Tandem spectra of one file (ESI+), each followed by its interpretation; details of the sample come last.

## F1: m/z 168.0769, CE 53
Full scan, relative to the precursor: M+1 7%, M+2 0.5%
95.0605 ; intensité 1.00 <C5H7N2+ (loss of C2H3NO2)>
168.0771 ; intensité 0.48 <precursor>
124.0872 ; intensité 0.07 <C6H10N3+ (loss of CO2)>
68.0497 ; intensité 0.06 <C4H6N+>
96.0636 ; intensité 0.05
81.0449 ; intensité 0.02
80.0496 ; intensité 0.02
107.0604 ; intensité 0.01
82.0527 ; intensité 0.01
What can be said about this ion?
[M+H]+ of C7H9N3O2, probably Spinacine, O=C(O)C1Cc2[nH]cnc2CN1. Likely class: Carboxylic acids and derivatives. Confidence 0.86. RT = 13.7 min.
Structure candidates for C7H9N3O2 [M+H]+, most likely first: Spinacine, O=C(O)C1Cc2[nH]cnc2CN1, p=0.86 | something else, p=0.14

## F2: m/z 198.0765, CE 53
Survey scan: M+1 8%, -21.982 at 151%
198.0765 ; intensité 1.00 <precursor>
112.0395 ; intensité 0.67 <C5H6NO2+ (loss of C4H6O2)>
87.0442 ; intensité 0.57 <C4H7O2+>
70.0653 ; intensité 0.32 <C4H8N+>
85.0285 ; intensité 0.12 <C4H5O2+>
84.0809 ; intensité 0.11 <C5H10N+>
153.0658 ; intensité 0.11
126.0552 ; intensité 0.09 <C6H8NO2+ (loss of C3H4O2)>
152.0710 ; intensité 0.09 <C8H10NO2+ (loss of CH2O2)>
145.0499 ; intensité 0.06 <C6H9O4+ (loss of C3H3N)>
180.0648 ; intensité 0.06
127.0395 ; intensité 0.06 <C6H7O3+ (loss of C3H5NO)>
96.0444 ; intensité 0.05 <C5H6NO+>
79.0544 ; intensité 0.05 <C6H7+>
106.0654 ; intensité 0.04 <C7H8N+ (loss of C2H4O4)>
80.0497 ; intensité 0.04 <C5H6N+>
95.0607 ; intensité 0.04
81.0449 ; intensité 0.04
108.0446 ; intensité 0.04 <C6H6NO+ (loss of C3H6O3)>
69.0337 ; intensité 0.04 <C4H5O+>
113.0426 ; intensité 0.04
95.0492 ; intensité 0.04 <C6H7O+>
67.0544 ; intensité 0.03 <C5H7+>
112.0873 ; intensité 0.03
107.0496 ; intensité 0.03 <C7H7O+ (loss of C2H5NO3)>
138.0554 ; intensité 0.03 <C7H8NO2+ (loss of C2H4O2)>
88.0476 ; intensité 0.03
110.0717 ; intensité 0.03
Annotation?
C9H12NO4+; most likely C9H11NO4 as [M+H]+. No structure assigned. Confidence 0.73. RT = 13.7 min

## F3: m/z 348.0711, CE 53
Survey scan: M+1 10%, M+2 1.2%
136.0621 ; intensité 1.00 <C5H6N5+ protonated adenine>
84.0809 ; intensité 0.17 <C5H10N+>
70.0653 ; intensité 0.09 <C4H8N+>
348.0663 ; intensité 0.08
97.0286 ; intensité 0.07 <C5H5O2+>
119.0355 ; intensité 0.05 <C5H3N4+>
137.0664 ; intensité 0.05
130.0866 ; intensité 0.04 <C6H12NO2+>
137.0464 ; intensité 0.04 <C5H5N4O+>
72.0810 ; intensité 0.03
84.0445 ; intensité 0.03
116.0708 ; intensité 0.02
69.0337 ; intensité 0.02
68.0497 ; intensité 0.02
81.0336 ; intensité 0.02
329.1134 ; intensité 0.02
67.0545 ; intensité 0.02
109.0762 ; intensité 0.02
82.0653 ; intensité 0.02
329.1698 ; intensité 0.01
330.1168 ; intensité 0.01
95.0605 ; intensité 0.01
80.0497 ; intensité 0.01
128.0708 ; intensité 0.01
110.0714 ; intensité 0.01
130.0503 ; intensité 0.01
311.1027 ; intensité 0.01
92.0245 ; intensité 0.01
What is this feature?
[M+H]+ of C10H14N5O7P, probably adenosine 5'-monophosphate, Nc1ncnc2c1ncn2C1OC(COP(=O)(O)O)C(O)C1O. Likely class: Purine nucleotides. Confidence 0.75. RT = 13.7 min.
Structure candidates for C10H14N5O7P [M+H]+, most likely first: adenosine 5'-monophosphate, Nc1ncnc2c1ncn2C1OC(COP(=O)(O)O)C(O)C1O, p=0.75 | 2'-Adenylic acid, Nc1ncnc2c1ncn2C1OC(CO)C(O)C1OP(=O)(O)O, p=0.03 | something else, p=0.22

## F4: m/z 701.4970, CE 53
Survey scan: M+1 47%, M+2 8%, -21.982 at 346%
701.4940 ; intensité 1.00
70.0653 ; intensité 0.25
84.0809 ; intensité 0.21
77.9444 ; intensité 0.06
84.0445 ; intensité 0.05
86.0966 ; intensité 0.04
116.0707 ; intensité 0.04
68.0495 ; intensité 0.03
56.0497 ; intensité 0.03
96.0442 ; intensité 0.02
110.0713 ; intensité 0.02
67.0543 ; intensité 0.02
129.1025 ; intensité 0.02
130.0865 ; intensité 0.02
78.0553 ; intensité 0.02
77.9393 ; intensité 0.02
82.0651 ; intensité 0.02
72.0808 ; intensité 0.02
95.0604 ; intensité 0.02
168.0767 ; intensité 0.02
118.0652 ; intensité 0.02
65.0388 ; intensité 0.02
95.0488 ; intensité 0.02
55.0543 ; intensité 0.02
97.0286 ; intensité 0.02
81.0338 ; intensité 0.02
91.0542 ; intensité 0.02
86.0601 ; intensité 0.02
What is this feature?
Small ions: 168.0767 C7H10N3O2+, 130.0865 C6H12NO2+, 129.1025 C6H13N2O+, 118.0652 C8H8N+, 116.0707 C5H10NO2+, 110.0713 C5H8N3+, 97.0286 C5H5O2+, 96.0442 C5H6NO+, 95.0604 C5H7N2+, 91.0542 C7H7+, 86.0966 C5H12N+, 86.0601 C4H8NO+, 84.0809 C5H10N+, 84.0445 C4H6NO+, 82.0651 C5H8N+, 81.0338 C5H5O+, 78.0553 C2H8NO2+, 72.0808 C4H10N+, 70.0653 C4H8N+, 68.0495 C4H6N+, 67.0543 C5H7+, 65.0388 C5H5+, 56.0497 C3H6N+, 55.0543 C4H7+. Commonly read as 86.0966 (leucine or isoleucine immonium), 84.0809 (lysine or pipecolate immonium), 84.0445 (glutamate or glutamine fragment), though other structures fit. Formula: undetermined. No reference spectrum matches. RT = 13.8 min

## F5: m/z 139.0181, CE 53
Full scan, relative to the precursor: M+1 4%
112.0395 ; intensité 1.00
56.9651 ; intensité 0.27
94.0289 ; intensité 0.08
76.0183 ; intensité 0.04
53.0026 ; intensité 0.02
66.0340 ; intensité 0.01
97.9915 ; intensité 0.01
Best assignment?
Formula: undetermined. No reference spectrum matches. RT = 13.8 min

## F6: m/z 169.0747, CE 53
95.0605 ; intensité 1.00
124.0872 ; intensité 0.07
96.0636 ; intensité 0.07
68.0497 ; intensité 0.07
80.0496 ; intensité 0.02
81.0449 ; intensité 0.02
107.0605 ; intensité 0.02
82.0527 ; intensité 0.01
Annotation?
Small ions: 95.0605 C5H7N2+, 68.0497 C4H6N+. Formula: undetermined. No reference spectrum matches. The spectrum may be mixed. RT = 13.8 min

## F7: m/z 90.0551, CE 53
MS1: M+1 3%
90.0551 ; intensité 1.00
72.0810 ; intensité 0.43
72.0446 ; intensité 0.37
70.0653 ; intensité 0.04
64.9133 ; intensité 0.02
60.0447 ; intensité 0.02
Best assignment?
C3H8NO2+; most likely C3H7NO2 as [M+H]+. No structure assigned. RT = 13.8 min

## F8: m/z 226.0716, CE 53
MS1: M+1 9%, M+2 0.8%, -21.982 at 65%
100.1122 ; intensité 1.00
140.0345 ; intensité 0.83 <C6H6NO3+ (loss of C4H6O2)>
226.0709 ; intensité 0.56 <precursor>
96.0445 ; intensité 0.38 <C5H6NO+>
81.0337 ; intensité 0.35 <C5H5O+>
112.0395 ; intensité 0.26 <C5H6NO2+>
87.0442 ; intensité 0.26 <C4H7O2+>
85.0285 ; intensité 0.22 <C4H5O2+>
209.1654 ; intensité 0.20
180.0658 ; intensité 0.19 <C9H10NO3+ (loss of CH2O2)>
84.0809 ; intensité 0.16
70.0653 ; intensité 0.13 <C4H8N+>
152.0710 ; intensité 0.09 <C8H10NO2+ (loss of C2H2O3)>
208.0602 ; intensité 0.08 <C10H10NO4+ (loss of H2O)>
164.0823 ; intensité 0.07
141.0380 ; intensité 0.06
83.0857 ; intensité 0.05
83.0605 ; intensité 0.05
180.0778 ; intensité 0.05
80.0497 ; intensité 0.05 <C5H6N+>
82.0653 ; intensité 0.05 <C5H8N+>
182.0950 ; intensité 0.05
68.0498 ; intensité 0.05 <C4H6N+>
79.0546 ; intensité 0.04 <C6H7+>
110.0604 ; intensité 0.04 <C6H8NO+>
198.0762 ; intensité 0.04 <C9H12NO4+ (loss of CO)>
128.0707 ; intensité 0.04
130.0864 ; intensité 0.04
What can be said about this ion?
Best ion formula, uncertain: C10H12NO5+. Confidence 0.59. RT = 13.8 min

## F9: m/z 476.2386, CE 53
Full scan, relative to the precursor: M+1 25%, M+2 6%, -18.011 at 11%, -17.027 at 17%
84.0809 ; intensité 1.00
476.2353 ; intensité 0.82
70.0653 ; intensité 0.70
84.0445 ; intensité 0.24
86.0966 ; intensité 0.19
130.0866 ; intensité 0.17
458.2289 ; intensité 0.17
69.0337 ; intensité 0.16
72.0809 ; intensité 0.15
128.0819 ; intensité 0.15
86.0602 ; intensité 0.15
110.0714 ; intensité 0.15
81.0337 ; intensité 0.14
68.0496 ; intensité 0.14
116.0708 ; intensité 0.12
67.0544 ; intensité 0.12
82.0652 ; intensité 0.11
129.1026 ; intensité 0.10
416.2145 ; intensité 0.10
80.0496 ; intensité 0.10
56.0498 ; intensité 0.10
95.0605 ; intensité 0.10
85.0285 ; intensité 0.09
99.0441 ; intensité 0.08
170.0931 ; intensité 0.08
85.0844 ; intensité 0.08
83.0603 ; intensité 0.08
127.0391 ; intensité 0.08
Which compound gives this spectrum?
Losses from the precursor: H2O to 458.2289. Small ions: 130.0866 C6H12NO2+, 129.1026 C6H13N2O+, 128.0819 C5H10N3O+, 127.0391 C6H7O3+, 116.0708 C5H10NO2+, 110.0714 C5H8N3+, 99.0441 C5H7O2+, 95.0605 C5H7N2+, 86.0966 C5H12N+, 86.0602 C4H8NO+, 85.0285 C4H5O2+, 84.0809 C5H10N+, 84.0445 C4H6NO+, 83.0603 C4H7N2+, 82.0652 C5H8N+, 81.0337 C5H5O+, 80.0496 C5H6N+, 72.0809 C4H10N+, 70.0653 C4H8N+, 69.0337 C4H5O+, 68.0496 C4H6N+, 67.0544 C5H7+, 56.0498 C3H6N+. Commonly read as 86.0966 (leucine or isoleucine immonium), 84.0809 (lysine or pipecolate immonium), 84.0445 (glutamate or glutamine fragment), though other structures fit. Ranked ion formulas (unconfirmed): C24H34N3O7+, score 0.17. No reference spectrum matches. RT = 13.8 min

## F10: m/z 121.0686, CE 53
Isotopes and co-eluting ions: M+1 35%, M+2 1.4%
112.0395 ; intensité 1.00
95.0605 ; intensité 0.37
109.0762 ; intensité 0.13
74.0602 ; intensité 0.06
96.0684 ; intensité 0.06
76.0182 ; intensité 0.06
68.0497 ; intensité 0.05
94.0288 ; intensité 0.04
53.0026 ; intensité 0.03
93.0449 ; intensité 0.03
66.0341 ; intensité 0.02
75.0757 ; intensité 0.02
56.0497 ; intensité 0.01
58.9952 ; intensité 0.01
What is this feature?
Formula: undetermined. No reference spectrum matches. RT = 13.8 min

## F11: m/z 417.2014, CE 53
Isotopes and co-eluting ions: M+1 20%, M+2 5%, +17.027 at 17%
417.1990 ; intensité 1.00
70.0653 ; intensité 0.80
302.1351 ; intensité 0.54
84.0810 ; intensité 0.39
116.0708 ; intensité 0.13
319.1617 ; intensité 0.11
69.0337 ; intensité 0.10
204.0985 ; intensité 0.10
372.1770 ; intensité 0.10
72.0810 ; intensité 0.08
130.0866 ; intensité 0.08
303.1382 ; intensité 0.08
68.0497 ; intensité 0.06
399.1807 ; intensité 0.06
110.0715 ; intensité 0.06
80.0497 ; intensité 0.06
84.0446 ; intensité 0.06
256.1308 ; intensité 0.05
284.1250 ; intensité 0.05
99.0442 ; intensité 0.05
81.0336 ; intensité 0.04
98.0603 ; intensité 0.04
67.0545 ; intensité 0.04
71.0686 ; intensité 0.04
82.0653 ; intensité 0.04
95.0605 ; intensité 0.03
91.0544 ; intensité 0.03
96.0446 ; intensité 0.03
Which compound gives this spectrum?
Small ions: 130.0866 C6H12NO2+, 116.0708 C5H10NO2+, 110.0715 C5H8N3+, 99.0442 C5H7O2+, 98.0603 C5H8NO+, 84.0810 C5H10N+, 84.0446 C4H6NO+, 81.0336 C5H5O+, 80.0497 C5H6N+, 72.0810 C4H10N+, 70.0653 C4H8N+, 69.0337 C4H5O+, 68.0497 C4H6N+, 67.0545 C5H7+. Commonly read as 84.0810 (lysine or pipecolate immonium), 70.0653 (proline immonium), though other structures fit. Formula: undetermined. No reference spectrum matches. RT = 13.9 min

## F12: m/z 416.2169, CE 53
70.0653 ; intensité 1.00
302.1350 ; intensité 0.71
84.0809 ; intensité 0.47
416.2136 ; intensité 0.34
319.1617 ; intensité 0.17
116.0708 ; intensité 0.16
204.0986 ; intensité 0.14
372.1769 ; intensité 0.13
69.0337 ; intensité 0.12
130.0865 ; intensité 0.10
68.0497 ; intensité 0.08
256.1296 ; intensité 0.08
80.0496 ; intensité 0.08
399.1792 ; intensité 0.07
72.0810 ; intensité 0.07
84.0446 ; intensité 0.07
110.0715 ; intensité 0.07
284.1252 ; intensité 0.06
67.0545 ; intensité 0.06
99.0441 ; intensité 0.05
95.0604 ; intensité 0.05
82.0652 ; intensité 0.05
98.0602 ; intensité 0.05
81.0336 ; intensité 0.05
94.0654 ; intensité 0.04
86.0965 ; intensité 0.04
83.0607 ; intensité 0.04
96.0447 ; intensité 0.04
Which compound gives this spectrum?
Small ions: 130.0865 C6H12NO2+, 116.0708 C5H10NO2+, 110.0715 C5H8N3+, 99.0441 C5H7O2+, 95.0604 C5H7N2+, 84.0809 C5H10N+, 84.0446 C4H6NO+, 82.0652 C5H8N+, 80.0496 C5H6N+, 72.0810 C4H10N+, 70.0653 C4H8N+, 69.0337 C4H5O+, 68.0497 C4H6N+, 67.0545 C5H7+. Commonly read as 84.0809 (lysine or pipecolate immonium), 70.0653 (proline immonium), though other structures fit. Formula: undetermined. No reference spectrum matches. The spectrum may be mixed. RT = 13.9 min

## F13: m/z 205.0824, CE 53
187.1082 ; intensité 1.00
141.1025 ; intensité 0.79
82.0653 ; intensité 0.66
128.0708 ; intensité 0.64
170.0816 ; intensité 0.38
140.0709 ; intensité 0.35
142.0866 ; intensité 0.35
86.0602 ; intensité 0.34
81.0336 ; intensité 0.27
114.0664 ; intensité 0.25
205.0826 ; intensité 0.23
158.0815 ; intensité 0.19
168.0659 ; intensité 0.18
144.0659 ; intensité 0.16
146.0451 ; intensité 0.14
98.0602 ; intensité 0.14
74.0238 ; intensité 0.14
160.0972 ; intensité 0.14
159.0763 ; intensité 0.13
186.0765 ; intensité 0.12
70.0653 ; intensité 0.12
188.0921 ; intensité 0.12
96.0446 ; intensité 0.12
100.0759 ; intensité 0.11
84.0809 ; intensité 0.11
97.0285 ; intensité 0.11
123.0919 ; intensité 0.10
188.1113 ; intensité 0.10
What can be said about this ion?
Best ion formula, uncertain: C7H13N2O5+. This spectrum alone may not be enough to confirm it. The spectrum may be mixed. RT = 13.9 min

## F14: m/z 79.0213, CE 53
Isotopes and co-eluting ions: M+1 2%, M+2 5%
79.0214 ; intensité 1.00 <precursor>
63.9980 ; intensité 0.91
61.0109 ; intensité 0.22 <C2H5S+ (loss of H2O)>
62.0187 ; intensité 0.07
62.9902 ; intensité 0.03
52.0186 ; intensité 0.03
Annotation?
Dimethyl sulfoxide, C[S+](C)[O-]; C2H6OS, [M+H]+. No standard was run. Confidence 0.90. RT = 13.9 min.
Structure candidates for C2H6OS [M+H]+, most likely first: Dimethyl sulfoxide, C[S+](C)[O-], p=0.90 | something else, p=0.10

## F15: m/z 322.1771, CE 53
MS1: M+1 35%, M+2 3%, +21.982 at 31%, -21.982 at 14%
322.1768 ; intensité 1.00 <precursor>
277.1548 ; intensité 0.41 <C15H21N2O3+ (loss of CH3NO)>
84.0809 ; intensité 0.29 <C5H10N+>
262.1191 ; intensité 0.22 <C13H16N3O3+ (loss of C3H8O)>
60.0559 ; intensité 0.21
70.0653 ; intensité 0.15 <C4H8N+>
176.0826 ; intensité 0.09 <C9H10N3O+>
276.1709 ; intensité 0.08 <C15H22N3O2+ (loss of CH2O2)>
127.0869 ; intensité 0.08 <C6H11N2O+>
278.1584 ; intensité 0.08
231.1499 ; intensité 0.08 <C14H19N2O+ (loss of C2H5NO3)>
106.0653 ; intensité 0.07 <C7H8N+>
58.0654 ; intensité 0.06 <C3H8N+>
81.0336 ; intensité 0.06 <C5H5O+>
67.0545 ; intensité 0.06 <C5H7+>
120.0810 ; intensité 0.05 <C8H10N+>
116.0708 ; intensité 0.05 <C5H10NO2+>
264.1345 ; intensité 0.05 <C13H18N3O3+ (loss of C3H6O)>
79.0544 ; intensité 0.04 <C6H7+>
130.0865 ; intensité 0.04 <C6H12NO2+>
87.0443 ; intensité 0.04 <C4H7O2+>
202.0716 ; intensité 0.04
84.0446 ; intensité 0.04 <C4H6NO+>
145.0761 ; intensité 0.04 <C9H9N2+>
158.0712 ; intensité 0.04 <C9H8N3+>
91.0544 ; intensité 0.04 <C7H7+>
193.0977 ; intensité 0.04 <C10H13N2O2+>
80.0496 ; intensité 0.04 <C5H6N+>
What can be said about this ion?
Best ion formula, uncertain: C16H24N3O4+. This spectrum alone may not be enough to confirm it. Confidence 0.74. RT = 13.9 min

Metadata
Organism listed for the study: Mus musculus
MS platform: Thermo Q Exactive Orbitrap
Sample: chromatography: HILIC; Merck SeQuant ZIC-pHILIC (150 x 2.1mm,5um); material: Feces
Data set: Human to mouse microbiota transfer model demonstrates disease-modifying effects of the short-chain fatty acid biotherapy modified microbiota
